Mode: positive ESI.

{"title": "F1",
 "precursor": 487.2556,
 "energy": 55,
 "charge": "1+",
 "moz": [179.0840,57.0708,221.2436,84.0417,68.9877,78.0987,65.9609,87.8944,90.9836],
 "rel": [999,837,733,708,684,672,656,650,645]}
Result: Best ion formula, uncertain: C28H36N2NaO4+. Another ion of the same compound would help confirm this. Some main peaks are unassigned, so the spectrum may be mixed. Retention 11.0 min.

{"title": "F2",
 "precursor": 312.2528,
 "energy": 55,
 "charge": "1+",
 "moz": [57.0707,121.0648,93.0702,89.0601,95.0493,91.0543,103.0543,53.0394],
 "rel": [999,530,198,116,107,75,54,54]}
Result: [M+NH4]+ of C18H30O3; best candidate, uncertain: NP-40, CC(C)(C)CC(C)(C)c1ccc(OCCOCCO)cc1. Retention 10.8 min.
Chance of each structure for C18H30O3 [M+NH4]+: NP-40, CC(C)(C)CC(C)(C)c1ccc(OCCOCCO)cc1: 0.63; 2-(2-octoxyethoxy)ethoxybenzene, CCCCCCCCOCCOCCOc1ccccc1: 0.14; other: 0.23
Assigned peaks: 121.0648 = C8H9O+; 103.0543 = C8H7+; 95.0493 = C6H7O+; 93.0702 = C7H9+; 91.0543 = C7H7+; 57.0707 = C4H9+; 53.0394 = C4H5+

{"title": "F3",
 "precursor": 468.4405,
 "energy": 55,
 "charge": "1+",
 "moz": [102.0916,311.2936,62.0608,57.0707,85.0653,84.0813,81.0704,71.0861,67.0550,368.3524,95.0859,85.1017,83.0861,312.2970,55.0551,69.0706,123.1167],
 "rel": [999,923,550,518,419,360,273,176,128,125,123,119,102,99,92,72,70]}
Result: Ion C29H58NO3+, likely [M+H]+ of C29H57NO3; structure open. Retention 10.0 min.
Chance of each structure for C29H57NO3 [M+H]+: CCCCCCCCCCCCCCCCCC(=O)OCCN1C(C)(C)CC(O)CC1(C)C: 0.10; other: 0.90
Assigned peaks: 368.3524 = C23H46NO2+; 123.1167 = C9H15+; 102.0916 = C5H12NO+; 95.0859 = C7H11+; 85.1017 = C6H13+; 85.0653 = C5H9O+; 84.0813 = C5H10N+; 83.0861 = C6H11+; 81.0704 = C6H9+; 71.0861 = C5H11+; 69.0706 = C5H9+; 67.0550 = C5H7+; 62.0608 = C2H8NO+; 57.0707 = C4H9+; 55.0551 = C4H7+

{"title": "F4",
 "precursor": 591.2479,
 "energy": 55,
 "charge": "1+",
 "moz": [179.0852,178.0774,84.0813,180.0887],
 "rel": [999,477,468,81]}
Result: Ion C36H35N2O6+, likely [M+H]+ of C36H34N2O6; structure open. Class: Fluorenes. Retention 10.7 min.
Chance of each structure for C36H34N2O6 [M+H]+: Fmoc-Lys(Fmoc)-OH, O=C(NCCCCC(NC(=O)OCC1c2ccccc2-c2ccccc21)C(=O)O)OCC1c2ccccc2-c2ccccc21: 0.50; CC(CCCNC(=O)OCC1c2ccccc2-c2ccccc21)(NC(=O)OCC1c2ccccc2-c2ccccc21)C(=O)O: 0.08; NCCCCC(NC(=O)OCC1c2ccccc2-c2ccccc21)C(=O)OC(=O)OCC1c2ccccc2-c2ccccc21: 0.04; NCCCCC(C(=O)O)N(C(=O)OCC1c2ccccc2-c2ccccc21)C(=O)OCC1c2ccccc2-c2ccccc21: 0.04; other: 0.34
Assigned peaks: 179.0852 = C14H11+; 178.0774 = C14H10+•; 84.0813 = C5H10N+

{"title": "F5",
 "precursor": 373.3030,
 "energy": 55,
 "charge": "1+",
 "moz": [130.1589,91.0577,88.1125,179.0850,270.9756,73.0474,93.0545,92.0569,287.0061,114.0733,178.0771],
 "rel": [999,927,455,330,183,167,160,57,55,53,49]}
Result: Low-mass fragments fit 130.1589 C8H20N+, 93.0545 C3H9O3+, 88.1125 C5H14N+. Retention 10.4 min.

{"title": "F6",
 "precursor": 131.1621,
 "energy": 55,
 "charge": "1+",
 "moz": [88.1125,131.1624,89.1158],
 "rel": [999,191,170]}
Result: The ion is C8H20N+. Class: Organonitrogen compounds. The selected precursor is its M+1 isotope peak. Retention 10.2 min.

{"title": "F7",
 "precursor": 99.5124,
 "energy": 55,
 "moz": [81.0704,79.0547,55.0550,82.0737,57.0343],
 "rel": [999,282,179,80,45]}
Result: Unknown. The spectrum may be mixed. Retention 11.0 min.

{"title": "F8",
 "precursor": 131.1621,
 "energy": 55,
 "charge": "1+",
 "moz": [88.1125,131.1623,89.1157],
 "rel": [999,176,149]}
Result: The ion is C8H20N+. The selected precursor is its M+1 isotope peak. Retention 10.7 min.

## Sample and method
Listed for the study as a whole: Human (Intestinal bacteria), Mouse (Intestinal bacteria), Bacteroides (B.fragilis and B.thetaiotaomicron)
Instrument: Thermo Q-Exactive HF
Method: Fmoc-derivatization-LC-HRMS
Material: microbial cells
Time: 24 h
Treatment: 13C-labelled inulin tracer
This injection: sample source: mouse feces
Title: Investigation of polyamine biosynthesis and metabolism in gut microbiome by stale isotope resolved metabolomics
